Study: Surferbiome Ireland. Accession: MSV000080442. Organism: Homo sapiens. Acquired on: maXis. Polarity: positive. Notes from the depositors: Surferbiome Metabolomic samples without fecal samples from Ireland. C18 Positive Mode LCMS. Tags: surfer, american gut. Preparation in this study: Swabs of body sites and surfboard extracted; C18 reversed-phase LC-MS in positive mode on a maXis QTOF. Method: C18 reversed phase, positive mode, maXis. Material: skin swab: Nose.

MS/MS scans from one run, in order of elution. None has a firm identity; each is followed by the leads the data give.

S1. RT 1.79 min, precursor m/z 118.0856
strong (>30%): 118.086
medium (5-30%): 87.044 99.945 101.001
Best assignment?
Best ion formula, uncertain: C5H12NO2+. A better scan would help confirm this.

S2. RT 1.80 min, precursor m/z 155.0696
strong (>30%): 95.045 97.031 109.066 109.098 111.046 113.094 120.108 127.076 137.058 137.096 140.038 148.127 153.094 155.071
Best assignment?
Composition C8H11O3+; not identified further. A better scan would help confirm this. Much of the strong signal is not assigned to this ion.

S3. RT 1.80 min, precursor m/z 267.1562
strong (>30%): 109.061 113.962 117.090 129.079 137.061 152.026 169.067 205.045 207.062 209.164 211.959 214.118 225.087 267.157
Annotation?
Best ion formula, uncertain: C13H24NaO4+. A better scan would help confirm this. Much of the strong signal is not assigned to this ion.

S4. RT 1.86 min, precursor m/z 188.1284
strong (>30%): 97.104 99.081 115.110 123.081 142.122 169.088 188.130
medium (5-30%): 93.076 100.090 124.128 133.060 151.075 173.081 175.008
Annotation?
Precursor loses CH2O2 to 142.122. Fragments with one fitting formula: 99.081 C6H11O+. No formula scored well. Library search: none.

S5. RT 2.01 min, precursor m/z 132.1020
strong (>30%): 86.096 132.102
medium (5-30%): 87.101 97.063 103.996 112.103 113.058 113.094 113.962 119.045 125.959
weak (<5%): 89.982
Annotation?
Likely formula C6H13NO2 ([M+H]+, ion C6H14NO2+).

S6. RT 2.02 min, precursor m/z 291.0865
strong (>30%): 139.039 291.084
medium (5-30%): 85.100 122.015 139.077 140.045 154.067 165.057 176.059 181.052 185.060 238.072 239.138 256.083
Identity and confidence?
Likely formula C15H14O6 ([M+H]+, ion C15H15O6+). Much of the strong signal is not assigned to this ion.

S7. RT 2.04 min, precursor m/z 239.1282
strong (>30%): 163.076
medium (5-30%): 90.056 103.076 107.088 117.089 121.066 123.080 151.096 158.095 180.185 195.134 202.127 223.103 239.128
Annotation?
Likely formula C13H18O4 ([M+H]+, ion C13H19O4+). (p = 0.74).
Chance of each structure for C13H18O4 [M+H]+: 1-(2-hydroxypropoxy)propan-2-yl benzoate, CC(O)COCC(C)OC(=O)c1ccccc1, p=0.13; 1-(1-hydroxypropan-2-yloxy)propan-2-yl benzoate, CC(CO)OCC(C)OC(=O)c1ccccc1, p=0.07; none of these, p=0.80
Peak formulas, by exact mass: 239.128 C13H19O4+ (precursor); 163.076 C10H11O2+; 151.096 C6H15O4+; 123.080 C8H11O+; 103.076 C5H11O2+

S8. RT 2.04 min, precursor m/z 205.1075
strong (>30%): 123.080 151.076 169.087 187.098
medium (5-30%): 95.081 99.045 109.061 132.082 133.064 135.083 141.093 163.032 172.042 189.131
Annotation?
Composition C9H17O5+; not identified further.

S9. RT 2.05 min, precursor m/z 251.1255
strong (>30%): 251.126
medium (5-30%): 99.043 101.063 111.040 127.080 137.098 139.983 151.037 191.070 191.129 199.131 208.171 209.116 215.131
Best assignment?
Composition C12H20NaO4+; not identified further. This ion alone may not settle the call.

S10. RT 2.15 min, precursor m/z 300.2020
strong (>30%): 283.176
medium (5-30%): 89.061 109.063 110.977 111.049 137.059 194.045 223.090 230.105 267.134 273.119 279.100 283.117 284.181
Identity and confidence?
Composition C12H30NO7+; not identified further. A better scan would help confirm this. Much of the strong signal is not assigned to this ion.

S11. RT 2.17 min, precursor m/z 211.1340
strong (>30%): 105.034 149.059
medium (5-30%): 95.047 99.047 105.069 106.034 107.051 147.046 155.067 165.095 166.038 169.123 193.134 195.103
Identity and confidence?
Best ion formula, uncertain: C12H19O3+. (p = 0.81).
Peak formulas, by exact mass: 195.103 C11H15O3+; 169.123 C10H17O2+; 149.059 C9H9O2+; 105.069 C8H9+; 105.034 C7H5O+

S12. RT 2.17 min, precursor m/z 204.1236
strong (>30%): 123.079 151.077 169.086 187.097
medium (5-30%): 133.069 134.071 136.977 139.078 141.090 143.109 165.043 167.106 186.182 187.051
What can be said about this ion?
Composition C9H18NO4+; not identified further.

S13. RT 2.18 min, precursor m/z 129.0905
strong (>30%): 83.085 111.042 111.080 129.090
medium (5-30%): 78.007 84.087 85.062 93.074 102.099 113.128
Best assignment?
Composition C7H13O2+; not identified further. A better scan would help confirm this.

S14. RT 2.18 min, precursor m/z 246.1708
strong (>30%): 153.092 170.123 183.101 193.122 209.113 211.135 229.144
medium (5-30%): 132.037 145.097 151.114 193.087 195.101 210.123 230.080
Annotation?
Composition C12H24NO4+; not identified further. Much of the strong signal is not assigned to this ion.

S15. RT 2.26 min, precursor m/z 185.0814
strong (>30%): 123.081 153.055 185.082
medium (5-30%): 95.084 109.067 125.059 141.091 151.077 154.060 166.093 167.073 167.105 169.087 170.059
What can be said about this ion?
Likely formula C9H12O4 ([M+H]+, ion C9H13O4+).

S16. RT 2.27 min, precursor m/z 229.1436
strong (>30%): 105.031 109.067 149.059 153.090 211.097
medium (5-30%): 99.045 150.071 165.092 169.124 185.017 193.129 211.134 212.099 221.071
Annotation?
Best ion formula, uncertain: C12H21O4+. Much of the strong signal is not assigned to this ion.

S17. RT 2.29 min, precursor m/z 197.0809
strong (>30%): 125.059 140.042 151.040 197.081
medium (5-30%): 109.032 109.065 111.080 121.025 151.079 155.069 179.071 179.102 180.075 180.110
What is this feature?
Likely formula C10H12O4 ([M+H]+, ion C10H13O4+).

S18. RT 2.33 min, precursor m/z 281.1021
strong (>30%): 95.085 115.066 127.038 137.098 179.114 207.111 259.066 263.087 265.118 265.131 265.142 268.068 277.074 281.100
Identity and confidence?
Best ion formula, uncertain: C14H17O6+. A better scan would help confirm this. Much of the strong signal is not assigned to this ion.

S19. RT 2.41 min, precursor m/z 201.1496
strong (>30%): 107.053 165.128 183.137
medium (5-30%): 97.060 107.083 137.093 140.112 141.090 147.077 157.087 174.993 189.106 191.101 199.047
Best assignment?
Composition C11H21O3+; not identified further. Much of the strong signal is not assigned to this ion.

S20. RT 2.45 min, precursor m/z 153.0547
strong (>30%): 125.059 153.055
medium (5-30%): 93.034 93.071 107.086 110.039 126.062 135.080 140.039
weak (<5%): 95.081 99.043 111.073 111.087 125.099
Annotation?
Likely formula C8H8O3 ([M+H]+, ion C8H9O3+).

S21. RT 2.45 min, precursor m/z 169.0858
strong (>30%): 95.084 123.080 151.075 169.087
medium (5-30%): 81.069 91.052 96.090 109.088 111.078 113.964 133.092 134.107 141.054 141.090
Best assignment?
Composition C9H13O3+; not identified further.

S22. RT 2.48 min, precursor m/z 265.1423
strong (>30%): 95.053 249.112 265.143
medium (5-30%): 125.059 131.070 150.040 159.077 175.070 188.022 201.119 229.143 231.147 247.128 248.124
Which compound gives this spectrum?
Best ion formula, uncertain: C15H21O4+. A better scan would help confirm this. Much of the strong signal is not assigned to this ion.

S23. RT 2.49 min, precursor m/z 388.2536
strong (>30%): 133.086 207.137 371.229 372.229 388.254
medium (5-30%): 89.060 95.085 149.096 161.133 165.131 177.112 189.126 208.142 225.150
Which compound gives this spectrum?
[M+NH4]+ of C16H34O9, probably Octaethylene glycol, OCCOCCOCCOCCOCCOCCOCCOCCO. (p = 0.80).
Chance of each structure for C16H34O9 [M+NH4]+: Octaethylene glycol, OCCOCCOCCOCCOCCOCCOCCOCCO, p=0.80; none of these, p=0.20
Peak formulas, by exact mass: 388.254 C16H38NO9+ (precursor); 371.229 C16H35O9+; 207.137 C13H19O2+; 177.112 C8H17O4+ (piece *CCOCCOCCOCCO); 161.133 C12H17+; 149.096 C10H13O+; 133.086 C6H13O3+ (piece *CCOCCOCCO); 95.085 C7H11+; 89.060 C4H9O2+ (piece *CCOCCO)

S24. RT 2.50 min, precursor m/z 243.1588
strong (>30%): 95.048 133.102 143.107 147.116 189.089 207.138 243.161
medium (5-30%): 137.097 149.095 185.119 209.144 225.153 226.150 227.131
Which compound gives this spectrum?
Best ion formula, uncertain: C13H23O4+. Much of the strong signal is not assigned to this ion.

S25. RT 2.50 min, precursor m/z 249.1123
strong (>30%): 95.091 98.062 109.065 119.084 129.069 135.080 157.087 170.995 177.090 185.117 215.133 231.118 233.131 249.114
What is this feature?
Composition C14H17O4+; not identified further. A better scan would help confirm this. Much of the strong signal is not assigned to this ion.

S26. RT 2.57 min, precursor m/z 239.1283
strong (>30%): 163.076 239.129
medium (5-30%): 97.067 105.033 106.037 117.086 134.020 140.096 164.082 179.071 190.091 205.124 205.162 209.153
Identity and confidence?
Likely formula C13H18O4 ([M+H]+, ion C13H19O4+). Much of the strong signal is not assigned to this ion.

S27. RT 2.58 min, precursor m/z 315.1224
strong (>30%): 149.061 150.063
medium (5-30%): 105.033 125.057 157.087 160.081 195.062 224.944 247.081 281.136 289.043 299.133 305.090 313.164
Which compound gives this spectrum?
Best ion formula, uncertain: C18H19O5+. A better scan would help confirm this. Much of the strong signal is not assigned to this ion.

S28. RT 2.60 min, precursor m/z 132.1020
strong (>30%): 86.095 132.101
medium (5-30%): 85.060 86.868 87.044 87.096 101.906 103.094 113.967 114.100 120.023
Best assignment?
Composition C6H14NO2+; not identified further.

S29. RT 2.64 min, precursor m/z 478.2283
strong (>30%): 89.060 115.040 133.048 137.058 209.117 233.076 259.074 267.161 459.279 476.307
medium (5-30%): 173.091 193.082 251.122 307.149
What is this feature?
Composition C21H36NO11+; not identified further. A better scan would help confirm this.
